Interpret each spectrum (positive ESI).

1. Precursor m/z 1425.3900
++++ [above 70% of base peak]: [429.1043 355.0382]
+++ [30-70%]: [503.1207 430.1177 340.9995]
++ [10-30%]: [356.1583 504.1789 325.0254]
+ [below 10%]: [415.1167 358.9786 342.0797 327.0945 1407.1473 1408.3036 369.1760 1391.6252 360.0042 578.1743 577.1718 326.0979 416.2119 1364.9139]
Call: Reads as siloxane background ion. A better scan would help confirm this. Estimated probability 0.93. Eluted at 1604 s.

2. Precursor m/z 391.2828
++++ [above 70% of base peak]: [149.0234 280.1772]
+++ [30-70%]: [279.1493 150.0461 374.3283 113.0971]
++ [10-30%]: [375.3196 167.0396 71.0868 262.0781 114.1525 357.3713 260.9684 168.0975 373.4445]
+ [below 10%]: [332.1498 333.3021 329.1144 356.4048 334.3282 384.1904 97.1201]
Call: The ion is C24H39O4+. A better scan would help confirm this. Eluted at 1613 s.

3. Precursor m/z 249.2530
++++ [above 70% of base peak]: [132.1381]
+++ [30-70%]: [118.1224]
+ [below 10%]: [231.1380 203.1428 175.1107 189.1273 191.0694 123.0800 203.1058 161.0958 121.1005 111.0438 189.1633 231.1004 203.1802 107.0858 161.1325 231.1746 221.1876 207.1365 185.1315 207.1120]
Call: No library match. No confident formula. By mass alone: 132.1381 C7H18NO+, 118.1224 C6H16NO+. Eluted at 1625 s.

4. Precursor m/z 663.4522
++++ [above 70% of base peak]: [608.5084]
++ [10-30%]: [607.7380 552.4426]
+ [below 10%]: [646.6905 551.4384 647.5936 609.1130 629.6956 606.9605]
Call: Tentative composition C42H64O4P+. A better scan would help confirm this. Some main peaks are unassigned, so the spectrum may be mixed. Eluted at 1629 s.

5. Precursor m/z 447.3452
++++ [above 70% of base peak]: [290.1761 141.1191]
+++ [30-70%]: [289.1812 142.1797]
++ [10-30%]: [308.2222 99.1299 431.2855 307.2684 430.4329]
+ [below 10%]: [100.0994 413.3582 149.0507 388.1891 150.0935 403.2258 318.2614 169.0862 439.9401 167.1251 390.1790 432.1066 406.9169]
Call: Tentative composition C28H47O4+. A better scan would help confirm this. Some main peaks are unassigned, so the spectrum may be mixed. Eluted at 1640 s.

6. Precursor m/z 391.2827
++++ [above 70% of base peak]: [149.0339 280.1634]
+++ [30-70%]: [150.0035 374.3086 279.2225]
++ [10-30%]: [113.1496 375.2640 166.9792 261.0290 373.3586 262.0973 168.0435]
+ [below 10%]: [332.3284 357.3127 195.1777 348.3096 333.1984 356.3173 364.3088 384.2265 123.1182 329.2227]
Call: Tentative composition C24H39O4+. A better scan would help confirm this. Some main peaks are unassigned, so the spectrum may be mixed. Eluted at 1641 s.

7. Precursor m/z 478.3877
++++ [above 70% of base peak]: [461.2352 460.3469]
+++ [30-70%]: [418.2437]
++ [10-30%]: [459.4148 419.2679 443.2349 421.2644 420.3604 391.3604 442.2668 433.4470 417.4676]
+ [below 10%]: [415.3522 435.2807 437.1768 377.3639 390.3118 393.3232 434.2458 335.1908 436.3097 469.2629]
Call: Tentative composition C29H52NO4+. A better scan would help confirm this. Eluted at 1642 s.

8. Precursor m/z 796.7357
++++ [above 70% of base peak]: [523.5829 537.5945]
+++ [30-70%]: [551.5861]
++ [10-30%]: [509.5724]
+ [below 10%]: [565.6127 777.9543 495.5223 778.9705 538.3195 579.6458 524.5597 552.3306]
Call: Tentative composition C49H98NO6+. A better scan would help confirm this. Eluted at 1659 s.

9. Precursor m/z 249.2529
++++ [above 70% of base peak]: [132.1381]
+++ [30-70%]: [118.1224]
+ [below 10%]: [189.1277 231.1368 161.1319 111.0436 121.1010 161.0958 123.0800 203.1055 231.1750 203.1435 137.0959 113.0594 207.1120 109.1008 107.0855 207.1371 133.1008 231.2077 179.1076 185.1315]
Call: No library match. No confident formula. By mass alone: 132.1381 C7H18NO+, 118.1224 C6H16NO+. Eluted at 1659 s.

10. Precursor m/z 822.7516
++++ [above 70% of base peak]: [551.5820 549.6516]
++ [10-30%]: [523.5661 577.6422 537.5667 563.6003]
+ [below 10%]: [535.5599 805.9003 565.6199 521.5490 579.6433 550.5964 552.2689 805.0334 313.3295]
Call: Tentative composition C51H100NO6+. A better scan would help confirm this. Eluted at 1668 s.

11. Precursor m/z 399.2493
++++ [above 70% of base peak]: [199.0727 [C6H16O5P+]]
++ [10-30%]: [143.0102 [C2H8O5P+] 101.0958 [C6H13O+ (*CCOCCCC)] 299.1615 [C12H28O6P+ (*OP(=O)(OCCOCCCC)OCCOCCCC)] 98.9838 [H4O4P+] 296.2939 213.0544]
+ [below 10%]: [124.9996 [C2H6O4P+] 381.3142 267.1193 353.3198 95.0852 [C7H11+] 111.0438 [C6H7O2+] 243.0989 109.1008 195.0993 325.1617 181.0836 123.0417 209.0778 245.1530 129.0546]
Call: [M+H]+ of C18H39O7P, probably Tri(butoxyethyl)phosphate, CCCCOCCOP(=O)(OCCOCCCC)OCCOCCCC. Class: Organic phosphoric acids and derivatives. Estimated probability 0.89. Eluted at 1672 s.
Ranked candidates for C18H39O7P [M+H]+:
Tri(butoxyethyl)phosphate, CCCCOCCOP(=O)(OCCOCCCC)OCCOCCCC: 0.89
none of these: 0.11

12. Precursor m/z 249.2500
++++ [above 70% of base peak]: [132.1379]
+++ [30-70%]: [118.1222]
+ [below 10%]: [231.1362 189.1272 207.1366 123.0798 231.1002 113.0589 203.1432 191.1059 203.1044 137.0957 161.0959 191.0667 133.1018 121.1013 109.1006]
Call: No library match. No confident formula. Eluted at 1689 s.

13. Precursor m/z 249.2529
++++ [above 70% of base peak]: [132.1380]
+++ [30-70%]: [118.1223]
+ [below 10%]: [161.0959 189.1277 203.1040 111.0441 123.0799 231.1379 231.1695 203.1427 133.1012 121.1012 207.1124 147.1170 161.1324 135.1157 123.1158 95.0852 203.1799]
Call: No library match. No confident formula. By mass alone: 132.1380 C7H18NO+, 118.1223 C6H16NO+. Eluted at 1696 s.

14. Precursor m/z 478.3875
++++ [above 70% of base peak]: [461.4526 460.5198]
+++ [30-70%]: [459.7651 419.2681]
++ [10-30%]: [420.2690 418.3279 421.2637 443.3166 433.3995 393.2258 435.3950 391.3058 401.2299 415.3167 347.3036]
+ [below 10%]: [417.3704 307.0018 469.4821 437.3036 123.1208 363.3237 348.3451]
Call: Tentative composition C29H52NO4+. A better scan would help confirm this. Eluted at 1718 s.

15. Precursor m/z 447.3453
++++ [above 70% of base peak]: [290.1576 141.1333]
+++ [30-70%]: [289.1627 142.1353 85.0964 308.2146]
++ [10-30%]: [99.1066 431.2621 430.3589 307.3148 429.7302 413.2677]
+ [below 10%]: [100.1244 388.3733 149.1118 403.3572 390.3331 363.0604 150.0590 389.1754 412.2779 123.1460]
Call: Tentative composition C28H47O4+. A better scan would help confirm this. Some main peaks are unassigned, so the spectrum may be mixed. Eluted at 1740 s.

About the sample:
Mass spectrometer: LTQ Velos ETD
Run details: method: LC-MS/MS lipidomics positive mode; run type: blank
Data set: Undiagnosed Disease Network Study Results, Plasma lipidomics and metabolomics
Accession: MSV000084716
